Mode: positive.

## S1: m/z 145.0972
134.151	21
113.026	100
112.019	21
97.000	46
Ion formula probably C6H13N2O2+. Some main peaks are unassigned, so the spectrum may be mixed. Observed at 1101 s.

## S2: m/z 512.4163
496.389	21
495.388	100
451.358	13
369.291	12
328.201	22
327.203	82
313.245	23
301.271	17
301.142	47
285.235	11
[M+NH4]+ of C26H54O8; a weak lead is Dodecylheptaglycol, CCCCCCCCCCCCOCCOCCOCCOCCOCCOCCOCCO or something close to it. Class: Organooxygen compounds. This scan alone may not settle the call. Confidence 0.54. Observed at 1508 s.
Peak formulas, by exact mass: 327.203 C14H31O8+ | 451.358 C24H51O7+ (C2H7NO lost) | 495.388 C26H55O8+ (NH3 lost)
Ranked candidates for C26H54O8 [M+NH4]+: Dodecylheptaglycol, CCCCCCCCCCCCOCCOCCOCCOCCOCCOCCOCCO 0.54 | other 0.46

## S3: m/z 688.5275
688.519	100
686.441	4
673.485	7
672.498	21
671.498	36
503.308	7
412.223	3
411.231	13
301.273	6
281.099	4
Mass differences fit NH3 to 671.498. Tentative formulas, best first: C40H70N3O6+ (73% of fragment height). Observed at 1493 s.

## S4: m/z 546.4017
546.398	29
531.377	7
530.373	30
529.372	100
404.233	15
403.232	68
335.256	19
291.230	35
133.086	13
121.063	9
Likely formula C29H52O8 ([M+NH4]+, ion C29H56NO8+). Class: Benzene and substituted derivatives. Confidence 0.89. Observed at 1544 s.
Peak formulas, by exact mass: 121.063 C8H9O+ | 291.230 C19H31O2+ | 403.232 C20H35O8+ | 529.372 C29H53O8+ (NH3 lost) | 546.398 C29H56NO8+ (precursor)
Ranked candidates for C29H52O8 [M+NH4]+: CCCCCCC(C)(C)c1ccc(OCCOCCOCCOCCOCCOCCOCCO)cc1 0.08 | CCCCCCCCCc1ccc(OCCOCCOCCOCCOCCOCCOCCO)cc1 0.05 | other 0.87

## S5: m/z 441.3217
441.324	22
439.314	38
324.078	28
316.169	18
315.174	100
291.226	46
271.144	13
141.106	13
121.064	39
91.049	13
Ion formula probably C25H45O6+. This ion alone may not settle the call. Some main peaks are unassigned, so the spectrum may be mixed. Observed at 1559 s.

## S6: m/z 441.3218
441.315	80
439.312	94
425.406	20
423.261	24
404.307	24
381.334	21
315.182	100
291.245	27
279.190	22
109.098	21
Ion formula probably C25H45O6+. This ion alone may not settle the call. Some main peaks are unassigned, so the spectrum may be mixed. Observed at 1556 s.

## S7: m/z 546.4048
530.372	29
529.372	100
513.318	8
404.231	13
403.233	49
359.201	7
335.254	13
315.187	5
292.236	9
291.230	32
Likely formula C29H52O8 ([M+NH4]+, ion C29H56NO8+). Confidence 0.86. Observed at 1517 s.
Peak formulas, by exact mass: 291.230 C19H31O2+ | 359.201 C18H31O7+ | 403.233 C20H35O8+ | 529.372 C29H53O8+ (NH3 lost)
Ranked candidates for C29H52O8 [M+NH4]+: CCCCCCC(C)(C)c1ccc(OCCOCCOCCOCCOCCOCCOCCO)cc1 0.08 | CCCCCCCCCc1ccc(OCCOCCOCCOCCOCCOCCOCCO)cc1 0.05 | other 0.87

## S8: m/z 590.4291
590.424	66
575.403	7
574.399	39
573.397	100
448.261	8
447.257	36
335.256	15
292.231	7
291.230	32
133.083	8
Ion formula probably C31H60NO9+. Confidence 0.57. Observed at 1539 s.
Peak formulas, by exact mass: 291.230 C19H31O2+ | 447.257 C22H39O9+ | 573.397 C31H57O9+ (NH3 lost) | 590.424 C31H60NO9+ (precursor)

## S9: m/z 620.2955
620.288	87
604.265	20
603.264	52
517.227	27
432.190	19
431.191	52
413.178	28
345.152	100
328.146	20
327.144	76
[M+NH4]+ of C28H42O14; best candidate, uncertain: CC1CC(=O)OC(C)CC(=O)OC(C)CC(=O)OC(C)CC(=O)OC(C)CC(=O)OC(C)CC(=O)OC(C)CC(=O)O1. Confidence 0.63. Observed at 1283 s.
Peak formulas, by exact mass: 327.144 C16H23O7+ | 345.152 C16H25O8+ | 413.178 C20H29O9+ | 431.191 C20H31O10+ | 517.227 C24H37O12+ | 603.264 C28H43O14+ (NH3 lost) | 620.288 C28H46NO14+ (precursor)
Ranked candidates for C28H42O14 [M+NH4]+: CC1CC(=O)OC(C)CC(=O)OC(C)CC(=O)OC(C)CC(=O)OC(C)CC(=O)OC(C)CC(=O)OC(C)CC(=O)O1 0.63 | CCC1OC(=O)C(CC)OC(=O)C(CC)OC(=O)C(CC)OC(=O)C(CC)OC(=O)C(CC)OC(=O)C(CC)OC1=O 0.04 | other 0.33

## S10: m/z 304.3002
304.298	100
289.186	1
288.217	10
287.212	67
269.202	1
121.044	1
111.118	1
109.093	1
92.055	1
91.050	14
The ion is C21H38N+. This scan alone may not settle the call. Observed at 1121 s.

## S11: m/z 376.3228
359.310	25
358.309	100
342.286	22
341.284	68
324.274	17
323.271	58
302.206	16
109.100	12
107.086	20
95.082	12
Mass differences fit H2O to 358.309, H2O + NH3 to 341.284. Tentative formulas, best first: C24H42NO2+ (49% of fragment height). Top candidate: [M+H]+ of C24H41NO2. If C24H42NO2+: peaks explained: 358.309 C24H40NO+, 341.284 C24H37O+, 323.271 C24H35+, 109.100 C8H13+, 107.086 C8H11+. Observed at 1286 s.

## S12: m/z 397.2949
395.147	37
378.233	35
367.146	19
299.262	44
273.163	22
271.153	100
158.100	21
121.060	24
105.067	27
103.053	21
The ion is C23H41O5+. This ion alone may not settle the call. Observed at 1560 s.

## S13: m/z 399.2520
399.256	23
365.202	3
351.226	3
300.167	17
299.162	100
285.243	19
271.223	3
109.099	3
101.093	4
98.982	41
[M+H]+ of C18H39O7P; best candidate, uncertain: Tri(butoxyethyl)phosphate, CCCCOCCOP(=O)(OCCOCCCC)OCCOCCCC. Class: Organic phosphoric acids and derivatives. Confidence 0.57. Observed at 1455 s.
Peak formulas, by exact mass: 285.243 C17H33O3+ | 299.162 C12H28O6P+
Ranked candidates for C18H39O7P [M+H]+: Tri(butoxyethyl)phosphate, CCCCOCCOP(=O)(OCCOCCCC)OCCOCCCC 0.66 | tris(1-propoxypropyl) phosphate, CCCOC(CC)OP(=O)(OC(CC)OCCC)OC(CC)OCCC 0.03 | other 0.31

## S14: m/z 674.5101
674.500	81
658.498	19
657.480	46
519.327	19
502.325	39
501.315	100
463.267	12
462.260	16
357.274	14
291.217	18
Mass differences fit NH3 to 657.480. Tentative formulas, best first: C37H73NO7P+ (82% of fragment height). Observed at 1219 s.

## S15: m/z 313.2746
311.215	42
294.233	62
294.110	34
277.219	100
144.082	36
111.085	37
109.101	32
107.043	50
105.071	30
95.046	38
Low-mass fragments fit 109.101 C8H13+. Observed at 1275 s.

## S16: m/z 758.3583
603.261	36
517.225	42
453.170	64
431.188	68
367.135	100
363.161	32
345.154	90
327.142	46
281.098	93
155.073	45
Tentative formulas, best first: C36H56NO16+ (100% of fragment height); C43H52NO11+ (100% of fragment height). Observed at 1485 s.

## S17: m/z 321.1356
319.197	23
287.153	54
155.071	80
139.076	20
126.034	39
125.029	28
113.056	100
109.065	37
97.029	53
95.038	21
Not annotated. Observed at 1322 s.

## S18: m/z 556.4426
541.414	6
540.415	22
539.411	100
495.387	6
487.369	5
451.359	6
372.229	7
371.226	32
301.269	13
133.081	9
[M+NH4]+ of C28H58O9; a weak lead is Octaethylene glycol monododecyl ether, CCCCCCCCCCCCOCCOCCOCCOCCOCCOCCOCCOCCO or something close to it. Class: Organooxygen compounds. Confidence 0.51. Observed at 1511 s.
Peak formulas, by exact mass: 371.226 C16H35O9+ | 451.359 C24H51O7+ | 495.387 C26H55O8+ (C2H7NO lost) | 539.411 C28H59O9+ (NH3 lost)
Ranked candidates for C28H58O9 [M+NH4]+: Octaethylene glycol monododecyl ether, CCCCCCCCCCCCOCCOCCOCCOCCOCCOCCOCCOCCO 0.39 | other 0.61

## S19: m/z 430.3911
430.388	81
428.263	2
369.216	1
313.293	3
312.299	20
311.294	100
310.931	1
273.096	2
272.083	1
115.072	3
[M]+ of C25H52NO4; a weak lead is bis(2-hydroxyethyl)-methyl-(2-octadecanoyloxyethyl)azanium, CCCCCCCCCCCCCCCCCC(=O)OCC[N+](C)(CCO)CCO or something close to it. Confidence 0.62. Observed at 1356 s.
Peak formulas, by exact mass: 311.294 C20H39O2+ | 430.388 C25H52NO4+ (precursor)
Ranked candidates: bis(2-hydroxyethyl)-methyl-(2-octadecanoyloxyethyl)azanium, CCCCCCCCCCCCCCCCCC(=O)OCC[N+](C)(CCO)CCO as [M]+ 0.62 | 2-(2-prop-2-enoxyethoxy)ethyl octadecanoate, C=CCOCCOCCOC(=O)CCCCCCCCCCCCCCCCC as [M+NH4]+ 0.04 | 2-[2-[2-(methylamino)ethoxy]ethoxy]ethyl octadecanoate, CCCCCCCCCCCCCCCCCC(=O)OCCOCCOCCNC as [M+H]+ 0.03 | other 0.31

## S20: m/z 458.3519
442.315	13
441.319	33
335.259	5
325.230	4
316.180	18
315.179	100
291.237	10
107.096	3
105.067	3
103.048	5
[M+NH4]+ of C25H44O6; a weak lead is CCCCCCC(C)(C)c1ccc(OCCOCCOCCOCCOCCO)cc1 or something close to it. Class: Benzene and substituted derivatives. Confidence 0.51. Observed at 1538 s.
Peak formulas, by exact mass: 315.179 C16H27O6+ | 441.319 C25H45O6+ (NH3 lost) | 442.315 C24H44NO6+ (CH4 lost)
Ranked candidates for C25H44O6 [M+NH4]+: CCCCCCC(C)(C)c1ccc(OCCOCCOCCOCCOCCO)cc1 0.42 | CCCCCCCCCc1ccc(OCCOCCOCCOCCOCCO)cc1 0.06 | CCCCCC(C)(CC)c1ccc(OCCOCCOCCOCCOCCO)cc1 0.04 | other 0.48

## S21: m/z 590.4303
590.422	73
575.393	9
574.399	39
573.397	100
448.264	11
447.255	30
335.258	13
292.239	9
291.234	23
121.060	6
Ion formula probably C31H60NO9+. Confidence 0.57. Observed at 1511 s.
Peak formulas, by exact mass: 291.234 C19H31O2+ | 447.255 C22H39O9+ | 573.397 C31H57O9+ (NH3 lost) | 590.422 C31H60NO9+ (precursor)

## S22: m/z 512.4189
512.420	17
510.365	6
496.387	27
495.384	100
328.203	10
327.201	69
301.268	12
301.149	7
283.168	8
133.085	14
[M+NH4]+ of C26H54O8; a weak lead is Dodecylheptaglycol, CCCCCCCCCCCCOCCOCCOCCOCCOCCOCCOCCO or something close to it. Class: Organooxygen compounds. Confidence 0.51. Observed at 1516 s.
Peak formulas, by exact mass: 133.085 C6H13O3+ | 327.201 C14H31O8+ | 495.384 C26H55O8+ (NH3 lost)
Ranked candidates for C26H54O8 [M+NH4]+: Dodecylheptaglycol, CCCCCCCCCCCCOCCOCCOCCOCCOCCOCCOCCO 0.34 | other 0.66

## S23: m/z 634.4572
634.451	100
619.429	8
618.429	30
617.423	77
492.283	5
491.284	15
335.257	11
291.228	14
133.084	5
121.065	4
[M+NH4]+ of C33H60O10; best candidate, uncertain: Nonoxynol-9, CCCCCCCCCc1ccc(OCCOCCOCCOCCOCCOCCOCCOCCOCCO)cc1. Confidence 0.53. Observed at 1522 s.
Peak formulas, by exact mass: 121.065 C8H9O+ | 133.084 C6H13O3+ | 291.228 C19H31O2+ | 335.257 C21H35O3+ | 491.284 C24H43O10+ | 492.283 C23H42NO10+ | 617.423 C33H61O10+ (NH3 lost) | 634.451 C33H64NO10+ (precursor)
Ranked candidates for C33H60O10 [M+NH4]+: Nonoxynol-9, CCCCCCCCCc1ccc(OCCOCCOCCOCCOCCOCCOCCOCCOCCO)cc1 0.53 | CCC(C)CCC(CC)c1ccc(OCCOCCOCCOCCOCCOCCOCCOCCOCCO)cc1 0.08 | CCC(C)CC(C)(CC)c1ccc(OCCOCCOCCOCCOCCOCCOCCOCCOCCO)cc1 0.07 | CCCCCCC(C)(C)c1ccc(OCCOCCOCCOCCOCCOCCOCCOCCOCCO)cc1 0.03 | other 0.29

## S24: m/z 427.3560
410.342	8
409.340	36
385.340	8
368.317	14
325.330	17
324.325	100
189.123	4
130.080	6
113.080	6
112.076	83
Ion formula probably C24H47N2O4+. This scan alone may not settle the call. Confidence 0.78. Observed at 1482 s.
Peak formulas, by exact mass: 112.076 C6H10NO+ | 189.123 C8H17N2O3+ | 324.325 C21H42NO+ | 368.317 C22H42NO3+ (C2H5NO lost) | 385.340 C22H45N2O3+ (C2H2O lost) | 409.340 C24H45N2O3+ (H2O lost)

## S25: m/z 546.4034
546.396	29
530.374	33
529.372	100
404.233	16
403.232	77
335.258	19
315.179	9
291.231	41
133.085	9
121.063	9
Likely formula C29H52O8 ([M+NH4]+, ion C29H56NO8+). Class: Benzene and substituted derivatives. Confidence 0.89. Observed at 1547 s.
Peak formulas, by exact mass: 121.063 C8H9O+ | 291.231 C19H31O2+ | 315.179 C16H27O6+ | 403.232 C20H35O8+ | 529.372 C29H53O8+ (NH3 lost) | 546.396 C29H56NO8+ (precursor)
Ranked candidates for C29H52O8 [M+NH4]+: CCCCCCC(C)(C)c1ccc(OCCOCCOCCOCCOCCOCCOCCO)cc1 0.08 | CCCCCCCCCc1ccc(OCCOCCOCCOCCOCCOCCOCCO)cc1 0.05 | other 0.87

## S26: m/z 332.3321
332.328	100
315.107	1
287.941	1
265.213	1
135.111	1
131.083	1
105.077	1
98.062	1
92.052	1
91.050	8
Ion formula probably C23H42N+. Observed at 1245 s.

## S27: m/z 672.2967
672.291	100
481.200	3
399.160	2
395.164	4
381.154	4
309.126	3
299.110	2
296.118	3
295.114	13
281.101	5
Tentative formulas, best first: C42H42NO7+ (100% of fragment height). Observed at 1131 s.

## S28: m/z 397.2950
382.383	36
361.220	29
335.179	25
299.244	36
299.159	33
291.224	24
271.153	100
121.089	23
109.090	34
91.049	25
The ion is C23H41O5+. This ion alone may not settle the call. Some main peaks are unassigned, so the spectrum may be mixed. Observed at 1565 s.

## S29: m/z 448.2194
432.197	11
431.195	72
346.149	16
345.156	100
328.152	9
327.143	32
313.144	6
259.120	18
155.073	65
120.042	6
Tentative formulas, best first: C24H31N3NaO4+ (86% of fragment height). Observed at 1175 s.

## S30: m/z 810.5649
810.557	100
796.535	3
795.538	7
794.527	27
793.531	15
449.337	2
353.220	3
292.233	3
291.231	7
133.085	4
Ion formula probably C41H80NO14+. Confidence 0.89. Observed at 1506 s.
Peak formulas, by exact mass: 133.085 C6H13O3+ | 291.231 C19H31O2+ | 793.531 C41H77O14+ (NH3 lost) | 794.527 C40H76NO14+ (CH4 lost) | 796.535 C40H78NO14+ (CH2 lost) | 810.557 C41H80NO14+ (precursor)

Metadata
Species: Bacteria (unidentified marine isolate)
Mass spectrometer: micrOTOF-Q II
Study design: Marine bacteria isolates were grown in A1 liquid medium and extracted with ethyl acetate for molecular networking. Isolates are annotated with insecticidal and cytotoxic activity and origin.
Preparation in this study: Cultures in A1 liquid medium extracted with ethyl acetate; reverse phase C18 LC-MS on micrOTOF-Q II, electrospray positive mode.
Extract: ethyl acetate
Insecticidal activity class: B
Method: C18 reverse phase, ESI positive, micrOTOF-Q II
Material: bacterial culture extract
Medium: A1 liquid medium
Study: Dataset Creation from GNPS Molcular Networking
Keywords: Marine, Bacteria
